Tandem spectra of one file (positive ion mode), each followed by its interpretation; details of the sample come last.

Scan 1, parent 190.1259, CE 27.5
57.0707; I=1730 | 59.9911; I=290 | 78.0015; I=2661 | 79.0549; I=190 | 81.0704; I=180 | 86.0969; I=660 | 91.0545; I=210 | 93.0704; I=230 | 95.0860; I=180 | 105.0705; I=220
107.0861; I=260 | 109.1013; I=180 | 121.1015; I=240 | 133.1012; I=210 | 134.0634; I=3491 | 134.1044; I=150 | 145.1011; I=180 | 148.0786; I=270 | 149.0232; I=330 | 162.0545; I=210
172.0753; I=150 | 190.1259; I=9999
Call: C9H20NOS+; most likely C9H19NOS as [M+H]+. No structure assigned.
Fragment ions: 57.0707: C4H9+ (loss of C5H11NOS) | 59.9911: CH2NS+ (loss of C8H18O) | 78.0015: CH4NOS+ (loss of C8H16) | 79.0549: C6H7+ (loss of C3H13NOS) | 81.0704: C6H9+ (loss of C3H11NOS) | 86.0969: C5H12N+ (loss of C4H8OS) | 91.0545: C7H7+ (loss of C2H13NOS) | 93.0704: C7H9+ (loss of C2H11NOS) | 95.0860: C7H11+ (loss of C2H9NOS) | 107.0861: C8H11+ (loss of CH9NOS) | 109.1013: C8H13+ (loss of CH7NOS) | 121.1015: C9H13+ (loss of H7NOS) | 134.0634: C5H12NOS+ (loss of C4H8) | 148.0786: C6H14NOS+ (loss of C3H6) | 190.1259: precursor

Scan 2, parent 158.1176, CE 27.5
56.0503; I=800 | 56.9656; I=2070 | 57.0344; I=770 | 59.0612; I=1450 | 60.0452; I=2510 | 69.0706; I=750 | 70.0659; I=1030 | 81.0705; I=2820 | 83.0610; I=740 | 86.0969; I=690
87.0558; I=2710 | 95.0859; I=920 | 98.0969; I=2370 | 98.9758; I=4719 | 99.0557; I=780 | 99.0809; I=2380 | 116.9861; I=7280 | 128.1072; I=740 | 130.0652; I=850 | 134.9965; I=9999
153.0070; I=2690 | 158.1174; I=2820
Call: Ion formula probably C8H16NO2+. This spectrum alone may not be enough to confirm it. Some main peaks are unassigned, so the spectrum may be mixed.

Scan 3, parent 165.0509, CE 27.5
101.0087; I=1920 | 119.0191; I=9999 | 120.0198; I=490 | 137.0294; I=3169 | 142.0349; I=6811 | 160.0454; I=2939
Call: Probably not a sample metabolite as such: magnesium adduct ion, MgC6H9N2O2+.

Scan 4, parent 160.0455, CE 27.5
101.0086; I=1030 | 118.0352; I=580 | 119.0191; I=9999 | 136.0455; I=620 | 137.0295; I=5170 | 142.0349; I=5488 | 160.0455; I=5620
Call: Probably not a sample metabolite as such: magnesium adduct ion, MgC4H10NO4+.

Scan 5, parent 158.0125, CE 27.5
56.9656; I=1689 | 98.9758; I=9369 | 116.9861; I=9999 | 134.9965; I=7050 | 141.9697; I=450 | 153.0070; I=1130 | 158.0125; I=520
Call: Probably not a sample metabolite as such: calcium adduct ion, CaC4H8NO3+.

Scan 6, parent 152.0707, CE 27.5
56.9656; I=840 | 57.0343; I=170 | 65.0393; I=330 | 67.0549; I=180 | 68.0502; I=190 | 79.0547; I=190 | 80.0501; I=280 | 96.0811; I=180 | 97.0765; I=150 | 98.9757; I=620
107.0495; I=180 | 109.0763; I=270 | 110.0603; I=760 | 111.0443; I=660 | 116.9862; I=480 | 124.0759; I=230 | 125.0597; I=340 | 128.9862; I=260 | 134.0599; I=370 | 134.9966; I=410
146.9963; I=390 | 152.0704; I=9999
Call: Ion formula C8H10NO2+; adduct and structure open.
Fragment ions: 57.0343: C3H5O+ (loss of C5H5NO) | 65.0393: C5H5+ (loss of C3H5NO2) | 67.0549: C5H7+ (loss of C3H3NO2) | 68.0502: C4H6N+ (loss of C4H4O2) | 79.0547: C6H7+ (loss of C2H3NO2) | 80.0501: C5H6N+ (loss of C3H4O2) | 96.0811: C6H10N+ (loss of C2O2) | 107.0495: C7H7O+ (loss of CH3NO) | 110.0603: C6H8NO+ (loss of C2H2O) | 111.0443: C6H7O2+ (loss of C2H3N) | 124.0759: C7H10NO+ (loss of CO) | 125.0597: C7H9O2+ (loss of HCN) | 134.0599: C8H8NO+ (loss of H2O) | 152.0704: precursor

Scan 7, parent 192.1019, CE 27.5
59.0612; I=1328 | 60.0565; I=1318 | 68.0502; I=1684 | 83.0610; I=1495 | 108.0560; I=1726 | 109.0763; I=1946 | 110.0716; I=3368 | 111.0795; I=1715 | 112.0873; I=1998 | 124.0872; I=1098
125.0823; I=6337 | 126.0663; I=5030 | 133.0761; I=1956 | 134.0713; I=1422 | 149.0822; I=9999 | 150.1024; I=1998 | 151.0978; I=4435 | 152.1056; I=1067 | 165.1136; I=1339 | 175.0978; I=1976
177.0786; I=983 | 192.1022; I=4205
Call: Ion formula probably C11H14NO2+.

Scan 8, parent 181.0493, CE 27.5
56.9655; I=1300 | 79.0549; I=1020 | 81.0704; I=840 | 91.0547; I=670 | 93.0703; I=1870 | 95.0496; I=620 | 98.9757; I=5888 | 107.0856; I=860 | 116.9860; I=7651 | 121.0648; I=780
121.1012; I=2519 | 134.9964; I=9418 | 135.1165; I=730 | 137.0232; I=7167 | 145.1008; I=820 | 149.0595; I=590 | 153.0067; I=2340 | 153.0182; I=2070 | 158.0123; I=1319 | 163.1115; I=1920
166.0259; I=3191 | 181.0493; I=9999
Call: Ion formula C9H9O4+; adduct and structure open. Some main peaks are unassigned, so the spectrum may be mixed.

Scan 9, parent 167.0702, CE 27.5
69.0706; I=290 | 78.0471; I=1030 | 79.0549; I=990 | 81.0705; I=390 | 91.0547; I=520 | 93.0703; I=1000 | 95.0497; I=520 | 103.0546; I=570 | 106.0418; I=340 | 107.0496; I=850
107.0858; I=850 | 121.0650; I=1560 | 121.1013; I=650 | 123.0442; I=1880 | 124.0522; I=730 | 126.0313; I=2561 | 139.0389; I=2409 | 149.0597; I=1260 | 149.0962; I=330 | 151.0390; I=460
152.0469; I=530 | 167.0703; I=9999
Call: Ion formula probably C9H11O3+. This spectrum alone may not be enough to confirm it.
Fragment ions: 69.0706: C5H9+ (loss of C4H2O3) | 78.0471: C6H6+• | 79.0549: C6H7+ (loss of C3H4O3) | 81.0705: C6H9+ (loss of C3H2O3) | 91.0547: C7H7+ (loss of C2H4O3) | 93.0703: C7H9+ (loss of C2H2O3) | 95.0497: C6H7O+ (loss of C3H4O2) | 103.0546: C8H7+ (loss of CH2O2 + H2O) | 106.0418: C7H6O+• | 107.0496: C7H7O+ (loss of C2H4O2) | 121.0650: C8H9O+ (loss of CH2O2) | 123.0442: C7H7O2+ (loss of C2H4O) | 124.0522: C7H8O2+• | 126.0313: C6H6O3+• | 139.0389: C7H7O3+ (loss of C2H4) | 149.0597: C9H9O2+ (loss of H2O) | 151.0390: C8H7O3+ (loss of CH4) | 152.0469: C8H8O3+• | 167.0703: precursor

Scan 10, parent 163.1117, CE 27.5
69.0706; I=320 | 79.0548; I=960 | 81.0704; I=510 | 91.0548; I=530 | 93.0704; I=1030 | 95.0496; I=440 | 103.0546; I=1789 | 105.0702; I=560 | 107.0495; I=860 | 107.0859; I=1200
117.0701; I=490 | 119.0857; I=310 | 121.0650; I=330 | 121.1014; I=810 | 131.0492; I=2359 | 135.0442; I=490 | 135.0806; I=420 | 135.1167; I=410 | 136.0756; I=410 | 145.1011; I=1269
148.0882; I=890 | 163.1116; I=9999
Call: Ion formula C11H15O+; adduct and structure open.
Fragment ions: 69.0706: C5H9+ (loss of C6H6O) | 79.0548: C6H7+ (loss of C5H8O) | 81.0704: C6H9+ (loss of C5H6O) | 91.0548: C7H7+ (loss of C4H8O) | 93.0704: C7H9+ (loss of C4H6O) | 95.0496: C6H7O+ (loss of C5H8) | 103.0546: C8H7+ (loss of C3H8O) | 105.0702: C8H9+ (loss of C3H6O) | 107.0495: C7H7O+ (loss of C4H8) | 107.0859: C8H11+ (loss of C3H4O) | 117.0701: C9H9+ (loss of C2H6O) | 119.0857: C9H11+ (loss of C2H4O) | 121.0650: C8H9O+ (loss of C3H6) | 121.1014: C9H13+ (loss of C2H2O) | 135.0806: C9H11O+ (loss of C2H4) | 135.1167: C10H15+ (loss of CO) | 145.1011: C11H13+ (loss of H2O) | 148.0882: C10H12O+• | 163.1116: precursor
Possible structures for C11H16O2 [M+H-H2O]+ (probability): Dihydroactinidiolide, CC1(C)CCCC2(C)OC(=O)C=C12, p=4% | 3-hydroxy-3,7-dimethyl-2,3a,4,7a-tetrahydro-1H-inden-5-one, CC1=CC(=O)CC2C1CCC2(C)O, p=4% | CCC(O)C=CC=CC=CC(C)=O (in silico), p=3% | other, p=89%

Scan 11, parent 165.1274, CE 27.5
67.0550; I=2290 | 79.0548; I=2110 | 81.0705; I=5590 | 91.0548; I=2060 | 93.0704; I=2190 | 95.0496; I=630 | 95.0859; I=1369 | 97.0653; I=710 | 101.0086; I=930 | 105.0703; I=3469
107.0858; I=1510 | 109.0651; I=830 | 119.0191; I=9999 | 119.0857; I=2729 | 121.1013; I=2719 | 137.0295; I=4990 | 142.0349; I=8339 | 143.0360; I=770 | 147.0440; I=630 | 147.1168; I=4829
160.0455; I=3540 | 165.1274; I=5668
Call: Ion formula C11H17O+; adduct and structure open.
Fragment ions: 67.0550: C5H7+ (loss of C6H10O) | 79.0548: C6H7+ (loss of C5H10O) | 81.0705: C6H9+ (loss of C5H8O) | 91.0548: C7H7+ (loss of C4H10O) | 93.0704: C7H9+ (loss of C4H8O) | 95.0496: C6H7O+ (loss of C5H10) | 95.0859: C7H11+ (loss of C4H6O) | 97.0653: C6H9O+ (loss of C5H8) | 105.0703: C8H9+ (loss of C3H8O) | 107.0858: C8H11+ (loss of C3H6O) | 109.0651: C7H9O+ (loss of C4H8) | 119.0857: C9H11+ (loss of C2H6O) | 121.1013: C9H13+ (loss of C2H4O) | 147.1168: C11H15+ (loss of H2O) | 165.1274: precursor
Possible structures for C11H16O [M+H]+ (probability): undeca-2,5,8-trienal, CCC=CCC=CCC=CC=O, p=17% | other, p=83%

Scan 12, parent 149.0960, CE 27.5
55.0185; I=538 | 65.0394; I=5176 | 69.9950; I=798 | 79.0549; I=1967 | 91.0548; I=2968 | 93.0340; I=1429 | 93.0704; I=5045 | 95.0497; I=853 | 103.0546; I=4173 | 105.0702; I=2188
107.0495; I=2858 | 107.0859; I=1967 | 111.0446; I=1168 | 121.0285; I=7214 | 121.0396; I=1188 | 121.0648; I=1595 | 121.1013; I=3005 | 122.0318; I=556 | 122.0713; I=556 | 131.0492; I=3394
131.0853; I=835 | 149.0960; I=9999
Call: Ion formula C10H13O+; adduct and structure open.
Fragment ions: 55.0185: C3H3O+ (loss of C7H10) | 65.0394: C5H5+ (loss of C5H8O) | 79.0549: C6H7+ (loss of C4H6O) | 91.0548: C7H7+ (loss of C3H6O) | 93.0340: C6H5O+ (loss of C4H8) | 93.0704: C7H9+ (loss of C3H4O) | 95.0497: C6H7O+ (loss of C4H6) | 103.0546: C8H7+ (loss of C2H6O) | 105.0702: C8H9+ (loss of C2H4O) | 107.0495: C7H7O+ (loss of C3H6) | 107.0859: C8H11+ (loss of C2H2O) | 121.0648: C8H9O+ (loss of C2H4) | 121.1013: C9H13+ (loss of CO) | 131.0853: C10H11+ (loss of H2O) | 149.0960: precursor

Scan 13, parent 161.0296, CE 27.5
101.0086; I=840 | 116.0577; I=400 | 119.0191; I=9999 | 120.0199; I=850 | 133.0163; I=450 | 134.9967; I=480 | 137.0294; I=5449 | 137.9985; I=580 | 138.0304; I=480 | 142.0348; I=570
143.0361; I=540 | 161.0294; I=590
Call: Probably not a sample metabolite as such: magnesium adduct ion, MgC4H9O5+.

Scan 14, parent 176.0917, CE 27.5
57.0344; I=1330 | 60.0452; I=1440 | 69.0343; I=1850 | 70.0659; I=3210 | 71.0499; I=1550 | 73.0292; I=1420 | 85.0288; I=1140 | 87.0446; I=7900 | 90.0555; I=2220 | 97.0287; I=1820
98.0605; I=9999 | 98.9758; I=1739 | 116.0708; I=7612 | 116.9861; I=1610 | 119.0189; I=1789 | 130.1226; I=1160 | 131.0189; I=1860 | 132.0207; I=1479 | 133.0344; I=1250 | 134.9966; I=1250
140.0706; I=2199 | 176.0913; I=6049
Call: C7H14NO4+; most likely C7H13NO4 as [M+H]+. No structure assigned.
Fragment ions: 57.0344: C3H5O+ (loss of C4H9NO3) | 60.0452: C2H6NO+ (loss of C5H8O3) | 69.0343: C4H5O+ (loss of C3H9NO3) | 70.0659: C4H8N+ (loss of C3H6O4) | 71.0499: C4H7O+ (loss of C3H7NO3) | 73.0292: C3H5O2+ (loss of C4H9NO2) | 85.0288: C4H5O2+ (loss of C3H9NO2) | 87.0446: C4H7O2+ (loss of C3H7NO2) | 90.0555: C3H8NO2+ (loss of C4H6O2) | 97.0287: C5H5O2+ (loss of C2H9NO2) | 98.0605: C5H8NO+ (loss of C2H6O3) | 116.0708: C5H10NO2+ (loss of C2H4O2) | 140.0706: C7H10NO2+ (loss of 2 H2O) | 176.0913: precursor
Possible structures for C7H13NO4 [M+H]+ (probability): Spermidic acid, O=C(O)CCCNCCC(=O)O, p=39% | other, p=61%

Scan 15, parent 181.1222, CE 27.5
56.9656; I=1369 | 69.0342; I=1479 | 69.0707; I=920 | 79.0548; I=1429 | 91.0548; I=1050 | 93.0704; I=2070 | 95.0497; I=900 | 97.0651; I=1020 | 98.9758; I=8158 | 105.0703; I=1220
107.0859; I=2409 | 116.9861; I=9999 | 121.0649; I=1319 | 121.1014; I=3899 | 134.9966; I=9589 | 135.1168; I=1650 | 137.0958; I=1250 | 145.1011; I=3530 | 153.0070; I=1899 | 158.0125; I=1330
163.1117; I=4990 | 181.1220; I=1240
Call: C11H17O2+; most likely C11H16O2 as [M+H]+. No structure assigned. Some main peaks are unassigned, so the spectrum may be mixed.

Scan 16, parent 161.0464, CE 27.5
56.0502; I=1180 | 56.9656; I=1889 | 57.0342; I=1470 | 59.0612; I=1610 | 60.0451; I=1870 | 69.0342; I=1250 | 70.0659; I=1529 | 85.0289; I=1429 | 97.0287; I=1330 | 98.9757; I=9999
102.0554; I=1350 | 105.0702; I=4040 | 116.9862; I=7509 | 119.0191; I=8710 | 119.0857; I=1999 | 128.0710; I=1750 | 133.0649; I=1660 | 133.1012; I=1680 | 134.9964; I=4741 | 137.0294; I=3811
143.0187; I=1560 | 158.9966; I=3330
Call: By mass alone: 97.0287 C5H5O2+, 85.0289 C4H5O2+. No confident formula. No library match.

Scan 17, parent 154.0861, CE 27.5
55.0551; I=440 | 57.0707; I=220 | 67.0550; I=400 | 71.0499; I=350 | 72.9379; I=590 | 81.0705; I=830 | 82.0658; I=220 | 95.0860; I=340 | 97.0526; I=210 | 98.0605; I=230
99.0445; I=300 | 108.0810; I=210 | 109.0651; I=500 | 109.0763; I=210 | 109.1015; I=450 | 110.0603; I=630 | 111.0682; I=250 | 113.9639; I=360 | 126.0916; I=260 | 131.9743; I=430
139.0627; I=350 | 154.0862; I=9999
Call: C8H12NO2+; most likely C8H11NO2 as [M+H]+. No structure assigned.
Fragment ions: 55.0551: C4H7+ (loss of C4H5NO2) | 57.0707: C4H9+ (loss of C4H3NO2) | 67.0550: C5H7+ (loss of C3H5NO2) | 71.0499: C4H7O+ (loss of C4H5NO) | 81.0705: C6H9+ (loss of C2H3NO2) | 82.0658: C5H8N+ (loss of C3H4O2) | 95.0860: C7H11+ (loss of CHNO2) | 98.0605: C5H8NO+ (loss of C3H4O) | 99.0445: C5H7O2+ (loss of C3H5N) | 108.0810: C7H10N+ (loss of CH2O2) | 109.0651: C7H9O+ (loss of CH3NO) | 110.0603: C6H8NO+ (loss of C2H4O) | 126.0916: C7H12NO+ (loss of CO) | 139.0627: C7H9NO2+• | 154.0862: precursor

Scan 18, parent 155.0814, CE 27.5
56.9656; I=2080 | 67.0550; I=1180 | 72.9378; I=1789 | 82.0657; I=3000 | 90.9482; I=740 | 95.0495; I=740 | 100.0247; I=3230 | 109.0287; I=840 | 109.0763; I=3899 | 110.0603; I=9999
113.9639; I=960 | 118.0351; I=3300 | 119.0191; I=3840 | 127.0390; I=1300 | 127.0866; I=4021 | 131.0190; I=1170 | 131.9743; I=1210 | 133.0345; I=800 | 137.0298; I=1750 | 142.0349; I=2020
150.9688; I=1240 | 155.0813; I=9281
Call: Ion formula C7H11N2O2+; adduct and structure open.

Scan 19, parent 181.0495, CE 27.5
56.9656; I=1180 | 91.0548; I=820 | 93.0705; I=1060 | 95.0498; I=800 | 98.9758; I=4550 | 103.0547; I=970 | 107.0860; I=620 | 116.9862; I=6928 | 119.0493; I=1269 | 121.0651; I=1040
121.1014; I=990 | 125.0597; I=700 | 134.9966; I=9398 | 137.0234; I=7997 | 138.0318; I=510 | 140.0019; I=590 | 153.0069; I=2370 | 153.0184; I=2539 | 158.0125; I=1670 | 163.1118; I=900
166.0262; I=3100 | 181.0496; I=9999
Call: Ion formula C9H9O4+; adduct and structure open.

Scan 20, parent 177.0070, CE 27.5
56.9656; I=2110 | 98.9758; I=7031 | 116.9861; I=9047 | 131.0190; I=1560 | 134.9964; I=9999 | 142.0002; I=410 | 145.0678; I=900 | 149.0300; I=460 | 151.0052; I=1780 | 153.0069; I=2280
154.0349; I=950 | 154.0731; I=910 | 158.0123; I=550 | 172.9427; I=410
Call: Probably not a sample metabolite as such: calcium adduct ion, CaC4H9O5+.

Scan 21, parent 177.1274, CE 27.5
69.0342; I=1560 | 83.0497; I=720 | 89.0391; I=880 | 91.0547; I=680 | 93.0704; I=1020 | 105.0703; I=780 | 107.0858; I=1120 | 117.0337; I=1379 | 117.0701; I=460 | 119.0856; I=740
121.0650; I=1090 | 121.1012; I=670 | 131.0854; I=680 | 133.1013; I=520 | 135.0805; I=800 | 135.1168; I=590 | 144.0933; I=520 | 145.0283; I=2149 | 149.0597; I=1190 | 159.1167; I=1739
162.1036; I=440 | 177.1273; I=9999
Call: Ion formula C12H17O+; adduct and structure open.
Fragment ions: 69.0342: C4H5O+ (loss of C8H12) | 83.0497: C5H7O+ (loss of C7H10) | 89.0391: C7H5+ (loss of C5H12O) | 91.0547: C7H7+ (loss of C5H10O) | 93.0704: C7H9+ (loss of C5H8O) | 105.0703: C8H9+ (loss of C4H8O) | 107.0858: C8H11+ (loss of C4H6O) | 117.0701: C9H9+ (loss of C3H8O) | 119.0856: C9H11+ (loss of C3H6O) | 121.0650: C8H9O+ (loss of C4H8) | 121.1012: C9H13+ (loss of C3H4O) | 131.0854: C10H11+ (loss of C2H6O) | 133.1013: C10H13+ (loss of C2H4O) | 135.0805: C9H11O+ (loss of C3H6) | 135.1168: C10H15+ (loss of C2H2O) | 144.0933: C11H12+• | 159.1167: C12H15+ (loss of H2O) | 162.1036: C11H14O+• | 177.1273: precursor

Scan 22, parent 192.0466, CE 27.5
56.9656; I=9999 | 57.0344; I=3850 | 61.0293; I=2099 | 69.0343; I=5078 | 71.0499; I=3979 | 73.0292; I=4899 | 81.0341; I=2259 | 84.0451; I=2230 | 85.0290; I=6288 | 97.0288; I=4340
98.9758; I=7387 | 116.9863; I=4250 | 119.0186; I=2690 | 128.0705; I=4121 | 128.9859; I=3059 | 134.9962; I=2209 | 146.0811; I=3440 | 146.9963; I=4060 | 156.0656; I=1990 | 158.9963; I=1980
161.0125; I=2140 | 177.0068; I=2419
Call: By mass alone: 81.0341 C5H5O+. No confident formula. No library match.

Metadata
Species named by the depositors: Lespedeza thunbergii subsp. Formosa
Acquired on: Q Exactive
Title: Reference metabolome of Lespedeza thunbergii subsp. Formosa, several tissues, redundant spectra removed
